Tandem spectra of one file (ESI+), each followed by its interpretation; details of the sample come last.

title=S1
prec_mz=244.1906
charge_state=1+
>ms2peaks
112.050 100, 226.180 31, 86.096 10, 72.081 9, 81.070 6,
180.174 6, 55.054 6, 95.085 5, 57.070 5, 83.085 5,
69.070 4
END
Ion C13H26NO3+, likely [M+H]+ of C13H25NO3; structure open. Eluted at 5.8 min.

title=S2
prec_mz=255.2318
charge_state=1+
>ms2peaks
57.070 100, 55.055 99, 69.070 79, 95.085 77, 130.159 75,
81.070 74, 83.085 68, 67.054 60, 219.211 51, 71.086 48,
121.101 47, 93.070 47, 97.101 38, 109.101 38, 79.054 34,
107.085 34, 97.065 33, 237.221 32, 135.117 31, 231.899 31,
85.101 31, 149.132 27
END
Precursor loses H2O to 237.221, 2 H2O to 219.211. Small ions: 109.101 C8H13+, 97.101 C7H13+, 97.065 C6H9O+, 95.085 C7H11+, 85.101 C6H13+, 83.085 C6H11+, 81.070 C6H9+, 71.086 C5H11+, 69.070 C5H9+, 67.054 C5H7+, 57.070 C4H9+, 55.055 C4H7+. Eluted at 5.8 min.

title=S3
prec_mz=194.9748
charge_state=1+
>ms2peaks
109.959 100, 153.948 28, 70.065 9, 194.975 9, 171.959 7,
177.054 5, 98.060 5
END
Reads as inorganic or metal-containing ion. A better scan would help confirm this. Eluted at 5.9 min.

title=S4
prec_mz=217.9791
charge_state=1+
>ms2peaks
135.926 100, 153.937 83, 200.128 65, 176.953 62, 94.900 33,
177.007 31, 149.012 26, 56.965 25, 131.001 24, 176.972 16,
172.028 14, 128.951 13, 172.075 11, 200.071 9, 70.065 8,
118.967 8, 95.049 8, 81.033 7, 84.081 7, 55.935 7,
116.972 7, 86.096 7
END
Reads as inorganic or metal-containing ion. Eluted at 5.9 min.

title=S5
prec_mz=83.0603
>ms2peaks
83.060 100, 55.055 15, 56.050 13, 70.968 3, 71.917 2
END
Ion C4H7N2+, likely [M+H]+ of C4H6N2; structure open. Eluted at 5.9 min.

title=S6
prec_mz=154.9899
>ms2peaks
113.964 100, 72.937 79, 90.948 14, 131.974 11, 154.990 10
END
Reads as inorganic or metal-containing ion. Eluted at 5.9 min.

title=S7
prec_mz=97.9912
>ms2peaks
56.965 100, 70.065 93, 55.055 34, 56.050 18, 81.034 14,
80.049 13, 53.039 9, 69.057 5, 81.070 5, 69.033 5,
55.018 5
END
Not annotated. Eluted at 5.9 min.

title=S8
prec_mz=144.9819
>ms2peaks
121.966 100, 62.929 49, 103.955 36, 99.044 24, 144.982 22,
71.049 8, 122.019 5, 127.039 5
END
Reads as inorganic or metal-containing ion. A better scan would help confirm this. Eluted at 5.9 min.

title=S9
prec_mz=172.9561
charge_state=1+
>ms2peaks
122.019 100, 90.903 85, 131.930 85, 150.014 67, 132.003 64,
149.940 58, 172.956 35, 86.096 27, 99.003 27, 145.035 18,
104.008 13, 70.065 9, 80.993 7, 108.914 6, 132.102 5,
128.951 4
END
Reads as inorganic or metal-containing ion. A better scan would help confirm this. Eluted at 5.9 min.

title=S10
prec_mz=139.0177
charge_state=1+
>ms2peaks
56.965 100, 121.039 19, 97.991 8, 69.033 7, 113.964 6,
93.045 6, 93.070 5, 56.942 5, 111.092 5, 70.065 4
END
Probably not a sample metabolite as such: calcium adduct ion, CaC4H7N2O+. A better scan would help confirm this. Eluted at 5.9 min.

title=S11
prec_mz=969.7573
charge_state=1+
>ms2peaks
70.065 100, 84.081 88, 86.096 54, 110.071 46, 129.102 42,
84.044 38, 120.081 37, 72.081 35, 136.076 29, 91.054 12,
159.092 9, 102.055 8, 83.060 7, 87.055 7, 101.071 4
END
Small ions: 159.092 C10H11N2+, 136.076 C8H10NO+, 129.102 C6H13N2O+, 120.081 C8H10N+, 110.071 C5H8N3+, 102.055 C4H8NO2+, 91.054 C7H7+, 87.055 C3H7N2O+, 86.096 C5H12N+, 84.081 C5H10N+, 84.044 C4H6NO+, 83.060 C4H7N2+, 72.081 C4H10N+, 70.065 C4H8N+. Possible markers: 136.076 (tyrosine immonium), 120.081 (phenylalanine immonium), 110.071 (histidine immonium). Eluted at 6.0 min.

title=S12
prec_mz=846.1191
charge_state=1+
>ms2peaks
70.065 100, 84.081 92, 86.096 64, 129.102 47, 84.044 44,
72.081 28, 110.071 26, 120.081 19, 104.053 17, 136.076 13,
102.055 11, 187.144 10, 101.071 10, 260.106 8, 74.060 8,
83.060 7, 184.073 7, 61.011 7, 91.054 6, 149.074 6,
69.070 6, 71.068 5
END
Small ions: 136.076 C8H10NO+, 129.102 C6H13N2O+, 120.081 C8H10N+, 110.071 C5H8N3+, 102.055 C4H8NO2+, 101.071 C4H9N2O+, 91.054 C7H7+, 86.096 C5H12N+, 84.081 C5H10N+, 84.044 C4H6NO+, 83.060 C4H7N2+, 74.060 C3H8NO+, 72.081 C4H10N+, 70.065 C4H8N+, 69.070 C5H9+. Possible markers: 120.081 (phenylalanine immonium), 110.071 (histidine immonium), 84.081 (lysine or pipecolate immonium). Eluted at 6.0 min.

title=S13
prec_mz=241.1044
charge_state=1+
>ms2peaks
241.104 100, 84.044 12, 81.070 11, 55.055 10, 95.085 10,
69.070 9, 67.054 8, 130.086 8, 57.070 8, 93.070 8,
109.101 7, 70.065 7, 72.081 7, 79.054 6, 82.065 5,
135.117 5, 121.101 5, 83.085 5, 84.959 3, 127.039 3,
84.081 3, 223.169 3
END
Small ions: 130.086 C6H12NO2+, 109.101 C8H13+, 95.085 C7H11+, 84.081 C5H10N+, 84.044 C4H6NO+, 83.085 C6H11+, 82.065 C5H8N+, 81.070 C6H9+, 79.054 C6H7+, 72.081 C4H10N+, 70.065 C4H8N+, 69.070 C5H9+, 67.054 C5H7+, 57.070 C4H9+, 55.055 C4H7+. Possible markers: 84.081 (lysine or pipecolate immonium), 84.044 (glutamate or glutamine fragment), 70.065 (proline immonium). Eluted at 6.0 min.

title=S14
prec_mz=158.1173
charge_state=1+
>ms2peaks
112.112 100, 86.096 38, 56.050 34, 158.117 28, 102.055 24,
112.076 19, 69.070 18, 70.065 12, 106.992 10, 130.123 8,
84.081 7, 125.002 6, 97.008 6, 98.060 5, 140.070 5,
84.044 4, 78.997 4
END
Ion C8H16NO2+, likely [M+H]+ of C8H15NO2; structure open. Eluted at 6.0 min.
Structure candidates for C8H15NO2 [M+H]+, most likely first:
- 2-(ethenylamino)-4-methylpentanoic acid, C=CNC(CC(C)C)C(=O)O, p=0.13
- 2-methyl-4-(2-methylpropyl)-1,3-oxazolidin-5-one, CC(C)CC1NC(C)OC1=O, p=0.04
- not listed, p=0.83
Assigned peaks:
- 56.050 C3H6N+
- 69.070 C5H9+ (C3H7NO2 lost)
- 70.065 C4H8N+ (C4H8O2 lost)
- 84.044 C4H6NO+ (C4H10O lost)
- 84.081 C5H10N+ (C3H6O2 lost)
- 86.096 C5H12N+ (C3H4O2 lost)
- 98.060 C5H8NO+ (C3H8O lost)
- 102.055 C4H8NO2+ (C4H8 lost)
- 112.076 C6H10NO+ (C2H6O lost)
- 112.112 C7H14N+ (CH2O2 lost)
- 130.123 C7H16NO+ (CO lost)
- 158.117 C8H16NO2+ precursor

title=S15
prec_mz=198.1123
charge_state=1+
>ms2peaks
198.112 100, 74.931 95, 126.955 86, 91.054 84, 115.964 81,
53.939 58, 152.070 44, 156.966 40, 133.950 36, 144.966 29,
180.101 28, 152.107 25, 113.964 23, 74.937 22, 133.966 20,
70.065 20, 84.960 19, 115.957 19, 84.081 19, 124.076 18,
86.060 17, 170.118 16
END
Ion formula probably C10H16NO3+. Eluted at 6.0 min.

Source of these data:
Source: Mus musculus
Instrument: Q Exactive
Study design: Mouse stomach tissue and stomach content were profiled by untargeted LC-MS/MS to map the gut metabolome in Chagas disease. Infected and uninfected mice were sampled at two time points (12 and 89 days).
Stomach position: right
Time: 89 days
Material: stomach tissue
Health: Chagas disease (infected)
Method: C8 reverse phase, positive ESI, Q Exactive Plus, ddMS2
Study: Mice GIMap Stomach Positive
Accession: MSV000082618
